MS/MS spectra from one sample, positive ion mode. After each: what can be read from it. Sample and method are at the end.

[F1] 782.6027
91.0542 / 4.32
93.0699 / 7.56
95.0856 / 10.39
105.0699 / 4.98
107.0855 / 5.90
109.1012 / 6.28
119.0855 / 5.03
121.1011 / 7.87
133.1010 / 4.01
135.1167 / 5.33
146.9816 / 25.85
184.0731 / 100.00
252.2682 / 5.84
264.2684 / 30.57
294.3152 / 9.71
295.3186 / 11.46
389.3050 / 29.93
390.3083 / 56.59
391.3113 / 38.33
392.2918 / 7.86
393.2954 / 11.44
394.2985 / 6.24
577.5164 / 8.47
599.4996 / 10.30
Small ions: 135.1167 C10H15+, 121.1011 C9H13+, 119.0855 C9H11+, 109.1012 C8H13+, 107.0855 C8H11+, 95.0856 C7H11+, 93.0699 C7H9+. Elutes at 3622 s.

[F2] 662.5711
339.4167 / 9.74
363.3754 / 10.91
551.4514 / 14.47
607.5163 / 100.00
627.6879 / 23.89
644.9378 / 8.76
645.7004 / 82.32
Composition C41H76NO5+; not identified further. This scan alone may not settle the call. Much of the strong signal is not assigned to this ion. Elutes at 3623 s.

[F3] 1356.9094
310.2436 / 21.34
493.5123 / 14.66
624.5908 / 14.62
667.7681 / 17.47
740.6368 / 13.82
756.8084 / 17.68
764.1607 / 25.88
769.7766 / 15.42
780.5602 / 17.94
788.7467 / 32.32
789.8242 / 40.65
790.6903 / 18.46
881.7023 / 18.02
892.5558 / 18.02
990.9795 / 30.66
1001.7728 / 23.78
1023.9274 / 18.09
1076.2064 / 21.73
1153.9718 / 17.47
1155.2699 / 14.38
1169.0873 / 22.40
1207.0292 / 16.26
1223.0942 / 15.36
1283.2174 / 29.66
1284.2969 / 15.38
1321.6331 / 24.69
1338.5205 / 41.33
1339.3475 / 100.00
Best ion formula, uncertain: C68H130N3O23+. This ion alone may not settle the call. Much of the strong signal is not assigned to this ion. Elutes at 3627 s.

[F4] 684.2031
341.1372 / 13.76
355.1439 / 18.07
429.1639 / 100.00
Reads as siloxane background ion. This scan alone may not settle the call. Elutes at 3630 s.

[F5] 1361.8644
388.1215 / 1.45
730.2372 / 0.72
996.7324 / 15.45
997.7354 / 5.00
1158.7847 / 5.63 <C60H113NNaO18+>
1159.7875 / 2.01
1361.8645 / 100.00 <C68H126N2NaO23+ precursor>
Likely formula C68H126N2O23 ([M+Na]+, ion C68H126N2NaO23+). Elutes at 3630 s.
Possible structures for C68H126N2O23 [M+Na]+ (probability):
  Gb4Cer d18:1/24:0, CCCCCCCCCCCCCC=CC(O)C(COC1OC(CO)C(OC2OC(CO)C(OC3OC(CO)C(O)C(OC4OC(CO)C(O)C(O)C4NC(C)=O)C3O)C(O)C2O)C(O)C1O)NC(=O)CCCCCCCCCCCCCCCCCCCCCCC, p=0.12
  none of these, p=0.88

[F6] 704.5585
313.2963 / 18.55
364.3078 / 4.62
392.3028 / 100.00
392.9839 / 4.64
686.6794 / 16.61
Best ion formula, uncertain: C39H79NO7P+. Elutes at 3632 s.

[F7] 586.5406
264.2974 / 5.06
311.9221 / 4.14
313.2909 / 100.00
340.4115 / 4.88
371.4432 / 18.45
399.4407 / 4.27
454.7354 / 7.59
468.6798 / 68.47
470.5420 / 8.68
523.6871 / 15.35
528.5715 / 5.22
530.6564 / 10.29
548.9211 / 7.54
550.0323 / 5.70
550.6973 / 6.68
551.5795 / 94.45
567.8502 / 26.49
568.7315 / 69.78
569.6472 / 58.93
Best ion formula, uncertain: C35H72NO5+. This scan alone may not settle the call. Much of the strong signal is not assigned to this ion. Elutes at 3639 s.

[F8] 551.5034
95.0857 / 39.53 <C7H11+>
97.1013 / 13.10 <C7H13+>
109.1013 / 29.03 <C8H13+>
111.1170 / 5.08 <C8H15+>
123.1169 / 17.08 <C9H15+>
125.1325 / 3.03 <C9H17+>
137.1325 / 8.77 <C10H17+>
151.1481 / 3.48 <C11H19+>
165.1637 / 2.93 <C12H21+>
221.2263 / 4.98 <C16H29+>
239.2370 / 26.93 <C16H31O+>
383.1411 / 1.60
439.2037 / 8.42
495.2657 / 18.13
551.5037 / 100.00 <C35H67O4+ precursor>
Composition C35H67O4+; not identified further. Elutes at 3639 s.

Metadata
Sample origin: Homo sapiens
Instrument: LTQ Orbitrap Velos
This injection: material: primary lung fibroblasts; time: 36 h; treatment: mock infection (control); method: lipidomics LC-MS/MS, HSST3 column, positive mode
Study: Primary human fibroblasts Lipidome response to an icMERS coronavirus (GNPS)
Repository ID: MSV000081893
